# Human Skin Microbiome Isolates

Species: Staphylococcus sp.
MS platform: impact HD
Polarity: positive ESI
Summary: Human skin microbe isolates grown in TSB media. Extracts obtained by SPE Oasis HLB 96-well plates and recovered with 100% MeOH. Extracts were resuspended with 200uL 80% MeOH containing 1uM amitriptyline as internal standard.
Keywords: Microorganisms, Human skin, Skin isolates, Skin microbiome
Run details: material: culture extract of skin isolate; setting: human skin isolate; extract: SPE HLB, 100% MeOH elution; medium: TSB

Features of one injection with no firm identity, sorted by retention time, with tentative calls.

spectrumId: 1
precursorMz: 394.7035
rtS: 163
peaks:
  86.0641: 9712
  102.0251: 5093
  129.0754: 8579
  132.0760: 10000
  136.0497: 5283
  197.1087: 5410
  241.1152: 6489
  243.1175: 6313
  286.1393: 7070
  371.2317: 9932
No annotation.

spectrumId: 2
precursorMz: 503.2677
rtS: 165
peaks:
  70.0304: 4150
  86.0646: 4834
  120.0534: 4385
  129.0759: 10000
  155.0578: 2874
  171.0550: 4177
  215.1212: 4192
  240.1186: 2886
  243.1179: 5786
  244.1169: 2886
No annotation.

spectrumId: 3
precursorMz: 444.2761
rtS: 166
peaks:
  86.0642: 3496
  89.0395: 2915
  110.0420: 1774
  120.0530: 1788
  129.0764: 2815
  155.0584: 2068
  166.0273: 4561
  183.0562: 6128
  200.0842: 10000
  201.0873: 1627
No confident match or formula.

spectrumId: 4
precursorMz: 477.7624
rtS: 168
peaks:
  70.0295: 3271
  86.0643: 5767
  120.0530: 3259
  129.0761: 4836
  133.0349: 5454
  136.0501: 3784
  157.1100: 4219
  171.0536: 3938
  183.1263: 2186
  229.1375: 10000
By mass alone: 136.0501 C6H6N3O+.

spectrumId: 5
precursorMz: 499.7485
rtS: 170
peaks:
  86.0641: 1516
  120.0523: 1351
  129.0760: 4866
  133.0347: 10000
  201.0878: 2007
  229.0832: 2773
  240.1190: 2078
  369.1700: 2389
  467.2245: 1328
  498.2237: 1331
Unassigned.

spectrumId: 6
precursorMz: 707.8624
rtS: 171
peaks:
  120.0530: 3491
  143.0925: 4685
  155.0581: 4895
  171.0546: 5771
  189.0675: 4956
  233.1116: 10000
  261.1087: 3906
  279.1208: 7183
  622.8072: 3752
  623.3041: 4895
By mass alone: 143.0925 C5H11N4O+.

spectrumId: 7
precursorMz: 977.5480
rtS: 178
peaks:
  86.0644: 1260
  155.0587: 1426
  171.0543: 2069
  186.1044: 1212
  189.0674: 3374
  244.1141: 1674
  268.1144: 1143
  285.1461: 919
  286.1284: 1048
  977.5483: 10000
Unassigned.

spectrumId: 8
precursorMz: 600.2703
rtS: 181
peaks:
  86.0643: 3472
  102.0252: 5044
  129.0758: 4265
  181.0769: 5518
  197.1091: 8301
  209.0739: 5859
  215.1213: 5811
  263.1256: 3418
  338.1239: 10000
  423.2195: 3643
No annotation.

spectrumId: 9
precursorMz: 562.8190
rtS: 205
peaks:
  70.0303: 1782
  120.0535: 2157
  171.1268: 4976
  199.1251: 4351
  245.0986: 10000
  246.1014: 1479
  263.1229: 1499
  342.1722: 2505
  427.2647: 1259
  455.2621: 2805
No annotation.

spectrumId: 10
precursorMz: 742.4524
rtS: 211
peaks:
  155.0582: 4814  # C7H9NO3+•
  183.1285: 7710
  211.1258: 9971
  231.1537: 3354
  324.2179: 4602
  399.1958: 3228  # C27H27O3+
  441.3020: 10000
  512.2838: 3540  # C22H38N7O7+
  625.3707: 3748  # C33H49N6O6+
  742.4532: 5068  # C38H60N7O8+ (precursor)
Best ion formula, uncertain: C38H60N7O8+. This spectrum alone may not be enough to confirm it. (p = 0.59).
Structure candidates for C38H59N7O8 [M+H]+, most likely first: CCC(C)C(NC(=O)C(NC(=O)C1CCCN1C(=O)C(Cc1ccccc1)NC(=O)C1CCCN1C(=O)CN)C(C)CC)C(=O)NC(C(=O)O)C(C)C, p=13% | CCC(C)C(NC(=O)C1CCCN1C(=O)C(Cc1ccccc1)NC(=O)C1CCCN1C(=O)CN)C(=O)NC(CC(C)C)C(=O)NC(C(=O)O)C(C)C, p=7% | not listed, p=80%

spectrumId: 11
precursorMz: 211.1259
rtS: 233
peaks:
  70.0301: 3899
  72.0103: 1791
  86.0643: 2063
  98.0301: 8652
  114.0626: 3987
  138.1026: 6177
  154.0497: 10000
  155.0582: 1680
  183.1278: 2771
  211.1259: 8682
No annotation.

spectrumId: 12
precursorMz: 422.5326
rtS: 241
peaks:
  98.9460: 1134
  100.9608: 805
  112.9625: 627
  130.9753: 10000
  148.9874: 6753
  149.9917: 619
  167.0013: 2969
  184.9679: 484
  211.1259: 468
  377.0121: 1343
Likely inorganic or metal-containing ion. (p = 0.80)

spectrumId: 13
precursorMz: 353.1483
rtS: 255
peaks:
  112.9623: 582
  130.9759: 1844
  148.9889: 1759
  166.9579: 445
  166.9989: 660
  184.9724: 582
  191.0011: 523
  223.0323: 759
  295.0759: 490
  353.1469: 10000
Best ion formula, uncertain: C18H22N2NaO4+. This scan alone may not settle the call.

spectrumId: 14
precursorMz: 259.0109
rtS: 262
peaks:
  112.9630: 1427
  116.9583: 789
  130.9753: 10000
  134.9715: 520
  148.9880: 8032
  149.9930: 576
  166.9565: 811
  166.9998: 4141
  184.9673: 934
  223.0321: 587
Likely inorganic or metal-containing ion. This scan alone may not settle the call. (p = 0.78)

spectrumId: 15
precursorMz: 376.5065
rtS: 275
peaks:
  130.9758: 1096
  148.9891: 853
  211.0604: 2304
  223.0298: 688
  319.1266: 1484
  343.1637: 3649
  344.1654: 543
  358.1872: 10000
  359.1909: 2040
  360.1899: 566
Likely inorganic or metal-containing ion. This scan alone may not settle the call. (p = 0.66)

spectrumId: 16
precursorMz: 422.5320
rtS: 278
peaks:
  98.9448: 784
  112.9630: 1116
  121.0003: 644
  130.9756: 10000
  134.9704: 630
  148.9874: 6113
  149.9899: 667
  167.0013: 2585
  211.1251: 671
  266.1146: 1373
Likely inorganic or metal-containing ion. (p = 0.80)

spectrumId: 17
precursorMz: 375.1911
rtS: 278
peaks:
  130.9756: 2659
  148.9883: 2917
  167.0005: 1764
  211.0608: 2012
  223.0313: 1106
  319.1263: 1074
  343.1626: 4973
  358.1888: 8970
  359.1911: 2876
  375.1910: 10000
Best ion formula, uncertain: C20H27N2O5+. Another ion of the same compound would help confirm this.

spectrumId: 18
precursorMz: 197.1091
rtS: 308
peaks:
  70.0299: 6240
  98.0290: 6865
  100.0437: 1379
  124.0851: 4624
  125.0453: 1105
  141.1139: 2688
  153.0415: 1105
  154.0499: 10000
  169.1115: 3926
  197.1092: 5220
Unassigned.

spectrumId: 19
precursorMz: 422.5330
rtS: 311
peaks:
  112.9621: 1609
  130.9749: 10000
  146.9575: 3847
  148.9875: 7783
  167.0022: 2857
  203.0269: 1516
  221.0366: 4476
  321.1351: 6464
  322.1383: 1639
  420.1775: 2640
Likely inorganic or metal-containing ion. This scan alone may not settle the call. (p = 0.78)

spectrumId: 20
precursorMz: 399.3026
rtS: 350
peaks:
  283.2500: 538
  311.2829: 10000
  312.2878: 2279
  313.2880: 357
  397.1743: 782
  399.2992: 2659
Tentative formulas, best first: C25H39N2O2+ (65% of fragment height).

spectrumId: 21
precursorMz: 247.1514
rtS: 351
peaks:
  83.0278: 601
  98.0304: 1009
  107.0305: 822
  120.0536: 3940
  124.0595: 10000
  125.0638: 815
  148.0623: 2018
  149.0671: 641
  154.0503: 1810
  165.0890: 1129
No annotation.

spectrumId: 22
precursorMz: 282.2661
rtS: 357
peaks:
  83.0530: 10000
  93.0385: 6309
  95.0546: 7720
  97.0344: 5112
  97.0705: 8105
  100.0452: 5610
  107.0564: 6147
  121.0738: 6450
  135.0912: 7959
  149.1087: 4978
No confident match or formula.

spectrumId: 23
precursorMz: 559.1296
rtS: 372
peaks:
  73.0127: 124
  123.0161: 105  # C3H4N2NaO2+
  194.9834: 226
  223.0519: 126
  225.0305: 192
  286.9939: 159  # C10H5ClN4NaO3+
  301.0431: 159
  357.0593: 181
  557.4156: 126
  559.1301: 10000  # C26H25ClN6NaO3S+ (precursor)
Best ion formula, uncertain: C26H25ClN6NaO3S+. This scan alone may not settle the call. (p = 0.69).
Structure candidates for C26H25ClN6O3S [M+Na]+, most likely first: N#CCCN(C1CCCC1)S(=O)(=O)c1ccc(Nc2ncc3c(n2)-c2ccc(Cl)cc2NC(=O)C3)cc1, p=8% | [C-]#[N+]CCN(C1CCCC1)S(=O)(=O)c1ccc(Nc2ncc3c(n2)-c2ccc(Cl)cc2NC(=O)C3)cc1, p=3% | not listed, p=89%

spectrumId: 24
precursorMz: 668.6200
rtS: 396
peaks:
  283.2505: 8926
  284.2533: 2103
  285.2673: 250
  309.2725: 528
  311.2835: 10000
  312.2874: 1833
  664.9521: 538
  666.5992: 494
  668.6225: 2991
Best ion formula, uncertain: C41H82NO5+. This scan alone may not settle the call.

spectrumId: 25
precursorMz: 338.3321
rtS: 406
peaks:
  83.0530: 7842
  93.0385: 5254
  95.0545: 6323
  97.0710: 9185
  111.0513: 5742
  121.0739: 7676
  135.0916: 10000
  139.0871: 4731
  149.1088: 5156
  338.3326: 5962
By mass alone: 135.0916 C8H11N2+.

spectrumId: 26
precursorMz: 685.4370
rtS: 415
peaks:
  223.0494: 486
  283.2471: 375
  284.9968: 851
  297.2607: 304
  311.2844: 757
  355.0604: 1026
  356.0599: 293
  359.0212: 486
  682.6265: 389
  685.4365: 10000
Ion formula C42H63NaO4P+; adduct and structure open. Another ion of the same compound would help confirm this.

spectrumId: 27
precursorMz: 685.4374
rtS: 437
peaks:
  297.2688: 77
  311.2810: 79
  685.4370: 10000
Best ion formula, uncertain: C37H67O7P2+. This scan alone may not settle the call.

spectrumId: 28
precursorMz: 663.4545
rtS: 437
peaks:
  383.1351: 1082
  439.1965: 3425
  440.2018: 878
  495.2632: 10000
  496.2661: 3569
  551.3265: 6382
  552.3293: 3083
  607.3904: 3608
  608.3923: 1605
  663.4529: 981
Ion formula C42H64O4P+; adduct and structure open. This scan alone may not settle the call.

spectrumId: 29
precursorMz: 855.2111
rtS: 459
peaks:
  299.0519: 1220  # C14H12NaO6+
  355.0620: 2742
  356.0596: 1866
  357.0588: 786  # C16H14NaO8+
  359.0222: 672  # C11H12NaO12+
  360.0160: 679  # C9H12O15+•
  361.0189: 705  # C16H9O10+
  372.0957: 654  # C21H17NaO5+•
  429.0824: 698  # C21H17O10+
  855.2088: 10000  # C42H40NaO18+ (precursor)
Best ion formula, uncertain: C42H40NaO18+. This scan alone may not settle the call. (p = 0.77)

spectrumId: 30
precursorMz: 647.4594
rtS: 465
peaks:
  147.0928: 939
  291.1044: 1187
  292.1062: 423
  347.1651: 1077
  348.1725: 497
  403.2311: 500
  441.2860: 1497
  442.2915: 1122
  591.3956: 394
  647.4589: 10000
Ion formula C42H64O3P+; adduct and structure open. This scan alone may not settle the call.

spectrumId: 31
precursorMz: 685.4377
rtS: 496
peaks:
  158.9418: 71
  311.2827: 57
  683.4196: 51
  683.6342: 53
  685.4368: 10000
Ion formula C42H63NaO4P+; adduct and structure open. Another ion of the same compound would help confirm this.

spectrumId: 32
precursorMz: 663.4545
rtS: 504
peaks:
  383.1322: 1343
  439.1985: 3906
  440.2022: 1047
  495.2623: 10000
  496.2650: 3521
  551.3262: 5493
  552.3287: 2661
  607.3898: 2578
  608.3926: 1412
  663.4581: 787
Ion formula C42H64O4P+; adduct and structure open. This scan alone may not settle the call.

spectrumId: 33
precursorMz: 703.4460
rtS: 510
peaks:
  226.9360: 892
  383.1287: 826
  439.1965: 2023
  495.2624: 8457  # C28H41NaO4P+
  496.2630: 892
  551.3274: 10000
  552.3343: 950
  607.3914: 8745  # C38H56O4P+ (loss of C4H9NaO)
  663.4524: 7202
  701.4129: 2002
Best ion formula, uncertain: C42H65NaO5P+. (p = 0.87)

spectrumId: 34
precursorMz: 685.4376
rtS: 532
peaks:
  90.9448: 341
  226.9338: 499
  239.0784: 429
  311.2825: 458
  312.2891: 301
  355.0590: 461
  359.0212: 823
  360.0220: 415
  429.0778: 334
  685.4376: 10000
Ion formula C42H63NaO4P+; adduct and structure open. Another ion of the same compound would help confirm this.
